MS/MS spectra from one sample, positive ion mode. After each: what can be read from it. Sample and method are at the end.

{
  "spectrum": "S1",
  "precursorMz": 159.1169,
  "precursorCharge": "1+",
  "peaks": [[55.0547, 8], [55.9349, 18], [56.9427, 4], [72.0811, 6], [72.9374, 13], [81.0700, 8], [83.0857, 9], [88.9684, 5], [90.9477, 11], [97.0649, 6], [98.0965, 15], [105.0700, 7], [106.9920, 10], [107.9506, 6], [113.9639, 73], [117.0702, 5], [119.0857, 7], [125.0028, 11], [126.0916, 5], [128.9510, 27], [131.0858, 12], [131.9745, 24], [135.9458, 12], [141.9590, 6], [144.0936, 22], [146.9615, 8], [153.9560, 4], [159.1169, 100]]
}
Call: Ion formula C12H15+; adduct and structure open. May be an in-source fragment. Much of the strong signal is not assigned to this ion. Eluted at 2.8 min.

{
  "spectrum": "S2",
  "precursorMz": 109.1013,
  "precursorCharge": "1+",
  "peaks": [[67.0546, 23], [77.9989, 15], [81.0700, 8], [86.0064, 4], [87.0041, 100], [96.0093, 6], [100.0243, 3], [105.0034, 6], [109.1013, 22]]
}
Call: Ion formula C8H13+; adduct and structure open. This scan alone may not settle the call. Much of the strong signal is not assigned to this ion. Eluted at 2.9 min.

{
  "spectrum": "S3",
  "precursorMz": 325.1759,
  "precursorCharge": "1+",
  "peaks": [[126.0915, 5, "C7H12NO+"], [136.0759, 11, "C8H10NO+"], [164.0705, 100, "C9H10NO2+"], [165.0739, 10], [182.0814, 60, "C9H12NO3+"], [183.0848, 6]]
}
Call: Best ion formula, uncertain: C16H25N2O5+. Another ion of the same compound would help confirm this. Eluted at 2.9 min.

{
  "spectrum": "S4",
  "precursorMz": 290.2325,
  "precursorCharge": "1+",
  "peaks": [[55.0547, 6, "C4H7+"], [71.0494, 8, "C4H7O+"], [83.0856, 8, "C6H11+"], [85.0648, 10, "C5H9O+"], [93.0699, 6, "C7H9+"], [99.0441, 11, "C5H7O2+"], [99.0805, 5, "C6H11O+"], [107.0856, 7, "C8H11+"], [109.0648, 6, "C7H9O+"], [109.1013, 54, "C8H13+"], [119.0858, 6, "C9H11+"], [123.0806, 14, "C8H11O+"], [125.0963, 9, "C8H13O+"], [126.0915, 18], [127.0757, 7, "C7H11O2+"], [127.1119, 55, "C8H15O+"], [133.1014, 10, "C10H13+"], [149.1326, 7, "C11H17+"], [151.1118, 18, "C10H15O+"], [153.0910, 5, "C9H13O2+"], [166.0864, 5], [167.1432, 5], [173.1327, 9, "C13H17+"], [191.1432, 17, "C13H19O+ loss of C2H13NO3"], [209.1538, 67, "C13H21O2+ loss of C2H11NO2"], [210.1571, 11], [227.1641, 100, "C13H23O3+ loss of C2H9NO"], [228.1675, 16]]
}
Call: Ion C15H32NO4+, likely [M+NH4]+ of C15H28O4; structure open. Eluted at 2.9 min.

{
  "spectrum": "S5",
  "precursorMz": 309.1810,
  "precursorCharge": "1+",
  "peaks": [[55.0547, 16, "C4H7+"], [71.0858, 9, "C5H11+"], [83.0856, 38, "C6H11+"], [99.0805, 7, "C6H11O+"], [107.0491, 4], [126.0915, 100, "C7H12NO+"], [127.0948, 8], [138.0914, 4], [139.0505, 12, "C6H7N2O2+"], [153.0409, 6], [166.0864, 34, "C9H12NO2+"], [184.0971, 5, "C9H14NO3+"], [188.0709, 5], [291.1353, 4], [291.1702, 60, "C16H23N2O3+ loss of H2O"], [292.1740, 12], [309.1813, 10, "C16H25N2O4+ (precursor)"]]
}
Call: Ion formula C16H25N2O4+; adduct and structure open. This scan alone may not settle the call. Eluted at 2.9 min.

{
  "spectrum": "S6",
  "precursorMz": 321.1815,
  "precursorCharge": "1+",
  "peaks": [[83.0857, 7, "C6H11+"], [108.0808, 10, "C7H10N+"], [126.0915, 11, "C7H12NO+"], [133.0650, 14, "C9H9O+"], [162.0553, 3], [164.0709, 3], [168.1021, 7, "C9H14NO2+"], [178.0868, 3], [180.1022, 14, "C10H14NO2+"], [196.0972, 55, "C10H14NO3+"], [197.1008, 7], [243.1128, 20, "C14H15N2O2+ loss of C3H10O2"], [257.1283, 11, "C15H17N2O2+ loss of C2H8O2"], [258.1123, 29, "C15H16NO3+ loss of C2H9NO"], [259.1167, 5], [260.1284, 5, "C15H18NO3+ loss of C2H7NO"], [261.1600, 4], [276.1594, 4, "C16H22NO3+ loss of CH3NO"], [285.1233, 100], [286.1084, 4], [286.1272, 17], [303.1341, 25], [303.1701, 8, "C17H23N2O3+ loss of H2O"], [304.1186, 11], [304.1376, 5], [304.1884, 5], [306.1337, 6], [321.1818, 13, "C17H25N2O4+ (precursor)"]]
}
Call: Best ion formula, uncertain: C17H25N2O4+. This scan alone may not settle the call. Eluted at 3.0 min.

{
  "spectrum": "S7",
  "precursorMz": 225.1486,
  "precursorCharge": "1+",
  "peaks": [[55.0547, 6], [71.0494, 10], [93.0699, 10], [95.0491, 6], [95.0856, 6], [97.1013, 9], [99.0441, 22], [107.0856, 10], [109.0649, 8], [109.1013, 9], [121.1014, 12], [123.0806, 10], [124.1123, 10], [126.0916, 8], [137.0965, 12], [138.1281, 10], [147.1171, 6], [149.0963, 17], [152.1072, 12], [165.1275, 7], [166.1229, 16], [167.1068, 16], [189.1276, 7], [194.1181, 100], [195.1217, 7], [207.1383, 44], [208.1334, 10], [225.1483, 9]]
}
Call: Ion C13H21O3+, likely [M+H]+ of C13H20O3; structure open. Much of the strong signal is not assigned to this ion. Eluted at 3.0 min.

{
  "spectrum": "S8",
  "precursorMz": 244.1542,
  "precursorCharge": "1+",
  "peaks": [[55.0547, 12, "C4H7+"], [81.0700, 32, "C6H9+"], [95.0856, 15, "C7H11+"], [101.0598, 16, "C5H9O2+"], [107.0856, 14, "C8H11+"], [109.0650, 25, "C7H9O+"], [119.0857, 11, "C9H11+"], [121.1014, 22, "C9H13+"], [123.0805, 17, "C8H11O+"], [125.0961, 10, "C8H13O+"], [126.0916, 13], [129.0549, 15, "C6H9O3+"], [151.1120, 13, "C10H15O+ loss of C2H7NO3"], [163.1117, 19, "C11H15O+ loss of CH7NO3"], [166.1227, 14, "C10H16NO+ loss of C2H6O3"], [167.1068, 24, "C10H15O2+ loss of C2H7NO2"], [169.0861, 35, "C9H13O3+ loss of C3H9NO"], [183.1019, 35, "C10H15O3+ loss of C2H7NO"], [187.0868, 13], [191.1069, 17, "C12H15O2+ loss of 2 H2O + NH3"], [193.1228, 12], [194.1180, 100, "C11H16NO2+ loss of CH6O2"], [195.1214, 13], [198.1857, 60], [209.1173, 20, "C12H17O3+ loss of H2O + NH3"], [209.1538, 16], [226.1436, 16, "C12H20NO3+ loss of H2O"], [227.1277, 24, "C12H19O4+ loss of NH3"]]
}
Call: Ion formula C12H22NO4+; adduct and structure open. This scan alone may not settle the call. Eluted at 3.0 min.

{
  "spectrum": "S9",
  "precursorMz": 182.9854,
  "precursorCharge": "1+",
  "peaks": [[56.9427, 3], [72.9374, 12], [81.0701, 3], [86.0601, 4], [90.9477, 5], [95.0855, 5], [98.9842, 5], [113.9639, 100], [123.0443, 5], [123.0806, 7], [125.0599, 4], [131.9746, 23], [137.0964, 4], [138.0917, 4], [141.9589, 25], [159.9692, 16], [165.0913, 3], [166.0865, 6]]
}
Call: Likely inorganic or metal-containing ion. Eluted at 3.0 min.

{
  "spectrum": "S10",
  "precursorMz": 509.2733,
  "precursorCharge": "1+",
  "peaks": [[69.0337, 3, "C4H5O+"], [70.0653, 3], [84.0810, 3], [86.0965, 3], [89.0597, 8, "C4H9O2+"], [99.0441, 2, "C5H7O2+"], [120.0809, 2], [121.1012, 2, "C9H13+"], [126.0915, 2], [133.0862, 3, "C6H13O3+"], [148.0760, 2], [166.0862, 2], [168.1025, 2], [180.1021, 9], [206.0816, 2], [271.1302, 2, "C15H20NaO3+"], [313.1779, 6, "C18H26NaO3+"], [314.1808, 2], [315.1573, 2, "C17H24NaO4+"], [331.1886, 2, "C18H28NaO4+"], [357.1668, 11], [358.1721, 3], [375.1778, 44, "C19H28NaO6+"], [376.1819, 11], [393.1885, 45, "C19H30NaO7+"], [394.1910, 9], [491.2611, 3, "C25H40NaO8+ loss of H2O"], [509.2731, 100, "C25H42NaO9+ (precursor)"]]
}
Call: Best ion formula, uncertain: C25H42NaO9+. Eluted at 3.0 min.
Chance of each structure for C25H42O9 [M+Na]+: CCC(C)(C)C(=O)OC1CC(C)(O)C(O)C2=CC(O)C(C)C(CCC(O)CC(O)CC(=O)O)C21, p=0.22 | not listed, p=0.78

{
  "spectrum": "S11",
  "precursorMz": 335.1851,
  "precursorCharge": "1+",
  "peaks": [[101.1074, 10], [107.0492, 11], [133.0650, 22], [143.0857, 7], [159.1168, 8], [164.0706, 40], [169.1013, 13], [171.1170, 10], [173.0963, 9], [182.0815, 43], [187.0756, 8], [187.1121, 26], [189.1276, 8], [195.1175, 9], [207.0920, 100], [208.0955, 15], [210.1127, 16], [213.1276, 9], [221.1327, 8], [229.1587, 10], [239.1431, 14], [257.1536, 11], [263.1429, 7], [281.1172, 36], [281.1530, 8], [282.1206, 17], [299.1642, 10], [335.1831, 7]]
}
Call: Best ion formula, uncertain: C19H27O5+. Much of the strong signal is not assigned to this ion. Eluted at 3.1 min.

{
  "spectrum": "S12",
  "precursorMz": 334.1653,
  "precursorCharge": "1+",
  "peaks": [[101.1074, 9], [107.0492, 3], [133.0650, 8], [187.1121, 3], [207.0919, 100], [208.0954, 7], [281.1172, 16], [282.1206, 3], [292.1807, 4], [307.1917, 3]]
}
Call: Ion formula C18H24NO5+; adduct and structure open. This scan alone may not settle the call. Much of the strong signal is not assigned to this ion. Eluted at 3.1 min.

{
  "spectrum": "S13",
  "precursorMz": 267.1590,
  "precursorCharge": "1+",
  "peaks": [[93.0700, 9, "C7H9+"], [97.0649, 9, "C6H9O+"], [99.0441, 30, "C5H7O2+"], [107.0857, 13, "C8H11+"], [109.0650, 14, "C7H9O+"], [111.0806, 14, "C7H11O+"], [121.1013, 11, "C9H13+"], [123.0806, 23, "C8H11O+"], [125.0600, 16, "C7H9O2+"], [125.0964, 10, "C8H13O+"], [141.0914, 13, "C8H13O2+"], [145.1013, 9, "C11H13+"], [149.0963, 22, "C10H13O+"], [167.1068, 21, "C10H15O2+"], [171.1167, 9, "C13H15+ loss of C2H8O4"], [173.0965, 9, "C12H13O+ loss of C3H10O3"], [189.1278, 19, "C13H17O+ loss of C2H6O3"], [191.1070, 21, "C12H15O2+ loss of C3H8O2"], [207.1383, 13, "C13H19O2+ loss of C2H4O2"], [209.1175, 100, "C12H17O3+ loss of C3H6O"], [210.1212, 11], [227.0590, 52], [231.1379, 20, "C15H19O2+ loss of 2 H2O"], [234.1103, 13], [245.0697, 79], [249.1485, 48, "C15H21O3+ loss of H2O"], [263.0802, 23], [267.1588, 28, "C15H23O4+ (precursor)"]]
}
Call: Ion C15H23O4+, likely [M+H]+ of C15H22O4; structure open. Eluted at 3.1 min.

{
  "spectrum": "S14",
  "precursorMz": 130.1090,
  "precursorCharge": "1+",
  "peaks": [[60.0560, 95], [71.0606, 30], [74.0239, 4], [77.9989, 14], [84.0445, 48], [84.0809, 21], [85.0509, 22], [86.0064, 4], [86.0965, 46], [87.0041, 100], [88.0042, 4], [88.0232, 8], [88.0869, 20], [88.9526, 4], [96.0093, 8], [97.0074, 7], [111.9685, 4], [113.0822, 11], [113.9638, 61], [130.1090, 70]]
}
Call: Ion C4H12N5+, likely [M+H]+ of C4H11N5; structure open. Eluted at 3.1 min.

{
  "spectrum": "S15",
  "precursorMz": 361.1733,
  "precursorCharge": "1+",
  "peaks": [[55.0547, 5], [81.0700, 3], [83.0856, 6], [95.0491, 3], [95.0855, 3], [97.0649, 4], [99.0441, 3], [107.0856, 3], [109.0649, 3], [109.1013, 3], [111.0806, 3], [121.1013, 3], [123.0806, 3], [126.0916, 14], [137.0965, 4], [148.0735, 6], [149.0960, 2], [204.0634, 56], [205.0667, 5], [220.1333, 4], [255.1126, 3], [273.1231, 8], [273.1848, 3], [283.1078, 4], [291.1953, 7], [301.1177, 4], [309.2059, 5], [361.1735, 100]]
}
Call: Low-mass fragments fit 137.0965 C9H13O+, 126.0916 C7H12NO+, 111.0806 C7H11O+, 109.0649 C7H9O+, 107.0856 C8H11+, 99.0441 C5H7O2+, 97.0649 C6H9O+, 95.0855 C7H11+, 83.0856 C6H11+, 81.0700 C6H9+, 55.0547 C4H7+. Formula: undetermined. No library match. Eluted at 3.1 min.
